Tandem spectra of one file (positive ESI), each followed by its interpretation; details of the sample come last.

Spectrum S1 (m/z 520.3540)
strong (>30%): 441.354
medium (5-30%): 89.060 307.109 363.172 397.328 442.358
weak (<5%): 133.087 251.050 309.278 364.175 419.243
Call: Ion formula probably C30H51NO4P+. Elutes at 6.5 min.

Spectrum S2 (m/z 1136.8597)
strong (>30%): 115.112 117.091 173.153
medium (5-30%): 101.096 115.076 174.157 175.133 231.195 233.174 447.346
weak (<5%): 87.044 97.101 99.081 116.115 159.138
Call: Fragments with one fitting formula: 117.091 C6H13O2+, 115.112 C7H15O+, 115.076 C6H11O2+, 101.096 C6H13O+. Elutes at 6.5 min.

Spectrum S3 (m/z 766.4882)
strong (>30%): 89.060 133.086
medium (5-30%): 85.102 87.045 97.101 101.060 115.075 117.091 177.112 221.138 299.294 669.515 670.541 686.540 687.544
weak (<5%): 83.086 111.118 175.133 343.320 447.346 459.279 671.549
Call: Fragments with one fitting formula: 117.091 C6H13O2+, 115.075 C6H11O2+, 101.060 C5H9O2+, 97.101 C7H13+, 89.060 C4H9O2+, 87.045 C4H7O2+, 85.102 C6H13+. Elutes at 6.4 min.

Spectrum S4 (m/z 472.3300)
strong (>30%): 89.060 [C4H9O2+] 133.086 151.096 [C6H15O4+] 375.346 [C22H47O4+ (H3NO3S lost)]
medium (5-30%): 85.102 [C6H13+] 107.071 [C4H11O3+] 152.100 376.350
weak (<5%): 90.063 97.102 313.309
Call: Tentatively 2-[2-(2-hexadecoxyethoxy)ethoxy]ethyl hydrogen sulfate, CCCCCCCCCCCCCCCCOCCOCCOCCOS(=O)(=O)O or a related isomer (C22H46O7S, [M+NH4]+). Likely class: Organic sulfuric acids and derivatives. Elutes at 6.5 min.
Chance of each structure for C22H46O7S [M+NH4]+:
  2-[2-(2-hexadecoxyethoxy)ethoxy]ethyl hydrogen sulfate, CCCCCCCCCCCCCCCCOCCOCCOCCOS(=O)(=O)O, p=0.65
  none of these, p=0.35

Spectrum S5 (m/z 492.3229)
strong (>30%): 251.046 [C12H12O4P+] 307.109 [C16H20O4P+] 363.171 [C20H28O4P+] 419.234 [C24H36O4P+ (C4H11N lost)]
medium (5-30%): 252.050 308.112 364.175 420.237 475.296 [C28H44O4P+ (NH3 lost)] 476.300
weak (<5%): 89.060
Call: [M+NH4]+ of C28H43O4P; best candidate, uncertain: bis(2,4-ditert-butylphenyl) hydrogen phosphate, CC(C)(C)c1ccc(OP(=O)(O)Oc2ccc(C(C)(C)C)cc2C(C)(C)C)c(C(C)(C)C)c1. Elutes at 6.5 min.
Chance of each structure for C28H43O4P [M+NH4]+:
  bis(2,4-ditert-butylphenyl) hydrogen phosphate, CC(C)(C)c1ccc(OP(=O)(O)Oc2ccc(C(C)(C)C)cc2C(C)(C)C)c(C(C)(C)C)c1, p=0.64
  bis(2,6-ditert-butylphenyl) hydrogen phosphate, CC(C)(C)c1cccc(C(C)(C)C)c1OP(=O)(O)Oc1c(C(C)(C)C)cccc1C(C)(C)C, p=0.04
  bis(3,5-ditert-butylphenyl) hydrogen phosphate, CC(C)(C)c1cc(OP(=O)(O)Oc2cc(C(C)(C)C)cc(C(C)(C)C)c2)cc(C(C)(C)C)c1, p=0.03
  none of these, p=0.29

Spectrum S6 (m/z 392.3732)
strong (>30%): 89.060 149.023 151.096 [C6H15O4+]
medium (5-30%): 85.102 [C6H13+] 107.071 [C4H11O3+] 133.086 150.027 167.036 375.346 [C22H47O4+ (NH3 lost)]
weak (<5%): 83.087 87.044 [C4H7O2+] 90.065 97.103 151.030 152.102 195.125 376.350
Call: Ion formula probably C22H50NO4+. Elutes at 6.5 min.
Chance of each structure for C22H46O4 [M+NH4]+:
  2-[2-(2-hexadecoxyethoxy)ethoxy]ethanol, CCCCCCCCCCCCCCCCOCCOCCOCCO, p=0.25
  none of these, p=0.75

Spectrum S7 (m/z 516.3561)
strong (>30%): 89.060 [C4H9O2+] 133.086 195.122 [C8H19O5+] 419.372 [C24H51O5+ (H3NO3S lost)]
medium (5-30%): 85.102 [C6H13+] 107.070 [C4H11O3+] 151.096 [C6H15O4+] 177.112 [C8H17O4+] 251.046 307.109 363.171 419.237 420.376
weak (<5%): 83.086 90.063 97.102 134.089 196.126 313.309
Call: Tentatively CCCCCCCCCCCCCCCCOCCOCCOCCOCCOS(=O)(=O)O or a related isomer (C24H50O8S, [M+NH4]+). Elutes at 6.5 min.
Chance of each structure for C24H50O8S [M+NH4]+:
  CCCCCCCCCCCCCCCCOCCOCCOCCOCCOS(=O)(=O)O, p=0.61
  none of these, p=0.39

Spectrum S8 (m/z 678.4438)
strong (>30%): 89.060 [C4H9O2+] 133.086
medium (5-30%): 83.086 [C6H11+] 85.102 [C6H13+] 87.045 [C4H7O2+] 90.064 97.103 115.077 117.091 [C6H13O2+] 177.112 [C8H17O4+] 309.285 371.227 [C16H35O9+] 447.348 581.462 [C31H65O9+ (H3NO3S lost)] 582.466 598.487 599.492
weak (<5%): 85.077 101.061 175.133 [C9H19O3+] 299.299 343.326
Call: Likely formula C31H64O12S ([M+NH4]+, ion C31H68NO12S+). Elutes at 6.5 min.
Chance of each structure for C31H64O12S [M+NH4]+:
  CCCCCCCCCCCCCCCOCCOCCOCCOCCOCCOCCOCCOCCOS(=O)(=O)O (in silico), p=0.17
  none of these, p=0.83

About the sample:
Source given for the study: environmental samples
Mass spectrometer: Q Exactive
Study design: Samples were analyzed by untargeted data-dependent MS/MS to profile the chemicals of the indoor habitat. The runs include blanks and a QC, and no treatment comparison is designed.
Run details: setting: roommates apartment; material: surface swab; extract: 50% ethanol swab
Data set: MS Human Habitat Group 4
MassIVE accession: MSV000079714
